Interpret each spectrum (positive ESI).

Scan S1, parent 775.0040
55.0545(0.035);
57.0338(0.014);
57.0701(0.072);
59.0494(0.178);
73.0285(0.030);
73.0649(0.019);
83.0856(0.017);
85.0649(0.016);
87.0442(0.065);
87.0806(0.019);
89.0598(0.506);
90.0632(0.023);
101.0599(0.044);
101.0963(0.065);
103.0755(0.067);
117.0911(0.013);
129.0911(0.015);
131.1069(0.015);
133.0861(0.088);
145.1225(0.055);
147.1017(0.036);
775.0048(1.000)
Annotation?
By mass alone: 101.0599 C5H9O2+, 89.0598 C4H9O2+, 87.0442 C4H7O2+, 73.0285 C3H5O2+, 59.0494 C3H7O+, 57.0701 C4H9+, 55.0545 C4H7+. No formula scored well. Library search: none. Retention time: 19.9 min.

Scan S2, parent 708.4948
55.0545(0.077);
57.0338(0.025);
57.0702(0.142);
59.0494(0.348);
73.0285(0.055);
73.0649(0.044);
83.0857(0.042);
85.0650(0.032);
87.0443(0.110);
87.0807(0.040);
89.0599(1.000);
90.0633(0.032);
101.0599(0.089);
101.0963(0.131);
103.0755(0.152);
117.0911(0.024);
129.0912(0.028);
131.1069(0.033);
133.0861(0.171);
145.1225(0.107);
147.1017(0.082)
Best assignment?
By mass alone: 101.0963 C6H13O+, 101.0599 C5H9O2+, 89.0599 C4H9O2+, 87.0443 C4H7O2+, 73.0285 C3H5O2+, 59.0494 C3H7O+, 57.0702 C4H9+, 55.0545 C4H7+. No formula scored well. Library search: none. Retention time: 19.9 min.

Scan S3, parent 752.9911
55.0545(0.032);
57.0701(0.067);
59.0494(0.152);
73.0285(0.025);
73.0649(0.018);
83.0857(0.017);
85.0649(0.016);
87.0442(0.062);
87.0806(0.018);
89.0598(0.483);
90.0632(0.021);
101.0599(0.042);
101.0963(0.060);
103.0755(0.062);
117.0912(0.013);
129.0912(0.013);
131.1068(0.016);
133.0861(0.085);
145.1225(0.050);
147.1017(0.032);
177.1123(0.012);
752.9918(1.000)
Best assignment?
By mass alone: 101.0599 C5H9O2+, 89.0598 C4H9O2+, 87.0442 C4H7O2+, 73.0285 C3H5O2+, 59.0494 C3H7O+, 57.0701 C4H9+, 55.0545 C4H7+. No formula scored well. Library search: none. Retention time: 19.9 min.

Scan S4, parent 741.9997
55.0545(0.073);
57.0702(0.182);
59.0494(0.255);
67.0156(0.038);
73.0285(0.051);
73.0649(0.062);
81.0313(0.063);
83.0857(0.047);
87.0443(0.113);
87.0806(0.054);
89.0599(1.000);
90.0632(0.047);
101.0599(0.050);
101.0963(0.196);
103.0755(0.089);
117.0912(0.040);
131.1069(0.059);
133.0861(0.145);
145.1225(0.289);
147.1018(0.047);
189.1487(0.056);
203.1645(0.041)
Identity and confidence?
By mass alone: 101.0963 C6H13O+, 101.0599 C5H9O2+, 89.0599 C4H9O2+, 87.0806 C5H11O+, 87.0443 C4H7O2+, 73.0285 C3H5O2+, 59.0494 C3H7O+, 57.0702 C4H9+, 55.0545 C4H7+. No formula scored well. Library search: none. Retention time: 19.9 min.

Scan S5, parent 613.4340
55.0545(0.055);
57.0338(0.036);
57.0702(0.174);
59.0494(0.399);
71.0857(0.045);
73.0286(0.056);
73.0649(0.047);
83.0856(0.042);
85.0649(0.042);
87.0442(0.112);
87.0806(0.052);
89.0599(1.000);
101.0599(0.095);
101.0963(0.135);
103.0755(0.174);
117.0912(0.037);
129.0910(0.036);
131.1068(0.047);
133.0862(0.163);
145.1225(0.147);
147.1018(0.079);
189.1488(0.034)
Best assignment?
By mass alone: 103.0755 C5H11O2+, 101.0963 C6H13O+, 89.0599 C4H9O2+, 87.0806 C5H11O+, 87.0442 C4H7O2+, 73.0286 C3H5O2+, 59.0494 C3H7O+, 57.0702 C4H9+, 55.0545 C4H7+. Candidate ion formulas, none certain: C34H61O9+ (100% of fragment height). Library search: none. Retention time: 19.9 min.

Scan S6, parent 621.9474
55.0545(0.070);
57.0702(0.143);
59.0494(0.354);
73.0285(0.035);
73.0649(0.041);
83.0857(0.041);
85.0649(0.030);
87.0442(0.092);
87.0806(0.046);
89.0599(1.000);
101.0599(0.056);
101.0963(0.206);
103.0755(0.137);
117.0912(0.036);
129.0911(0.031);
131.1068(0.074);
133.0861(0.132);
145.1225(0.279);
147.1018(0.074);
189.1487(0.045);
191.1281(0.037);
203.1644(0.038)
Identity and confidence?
By mass alone: 101.0599 C5H9O2+, 89.0599 C4H9O2+, 87.0442 C4H7O2+, 59.0494 C3H7O+, 57.0702 C4H9+, 55.0545 C4H7+. No formula scored well. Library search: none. Retention time: 20.0 min.

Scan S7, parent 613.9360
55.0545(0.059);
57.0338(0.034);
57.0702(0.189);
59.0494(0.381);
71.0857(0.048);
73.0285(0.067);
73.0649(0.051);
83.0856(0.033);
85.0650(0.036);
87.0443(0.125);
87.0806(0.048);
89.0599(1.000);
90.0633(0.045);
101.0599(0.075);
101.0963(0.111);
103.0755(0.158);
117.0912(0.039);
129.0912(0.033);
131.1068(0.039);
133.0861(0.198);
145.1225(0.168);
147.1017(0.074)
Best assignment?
By mass alone: 101.0963 C6H13O+, 101.0599 C5H9O2+, 89.0599 C4H9O2+, 87.0443 C4H7O2+, 73.0649 C4H9O+, 73.0285 C3H5O2+, 59.0494 C3H7O+, 57.0702 C4H9+, 55.0545 C4H7+. No formula scored well. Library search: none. Retention time: 20.0 min.

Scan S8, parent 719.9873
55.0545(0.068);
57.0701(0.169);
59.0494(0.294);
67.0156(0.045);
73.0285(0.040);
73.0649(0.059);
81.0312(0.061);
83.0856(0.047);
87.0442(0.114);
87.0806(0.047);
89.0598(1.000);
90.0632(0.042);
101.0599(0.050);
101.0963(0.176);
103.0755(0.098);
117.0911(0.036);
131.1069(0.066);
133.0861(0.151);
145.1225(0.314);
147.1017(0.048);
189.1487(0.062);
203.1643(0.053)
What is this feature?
By mass alone: 89.0598 C4H9O2+, 87.0442 C4H7O2+, 59.0494 C3H7O+, 57.0701 C4H9+, 55.0545 C4H7+. No formula scored well. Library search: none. Retention time: 20.0 min.

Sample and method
Acquired on: Q Exactive HF
Study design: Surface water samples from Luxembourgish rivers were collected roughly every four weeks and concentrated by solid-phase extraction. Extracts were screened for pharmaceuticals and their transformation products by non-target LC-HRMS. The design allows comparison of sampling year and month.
Material: river surface water
Method: LC-HRMS Q Exactive HF, positive mode
Extract: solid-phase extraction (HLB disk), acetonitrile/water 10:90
Setting: river, Luxembourg monitoring
Study: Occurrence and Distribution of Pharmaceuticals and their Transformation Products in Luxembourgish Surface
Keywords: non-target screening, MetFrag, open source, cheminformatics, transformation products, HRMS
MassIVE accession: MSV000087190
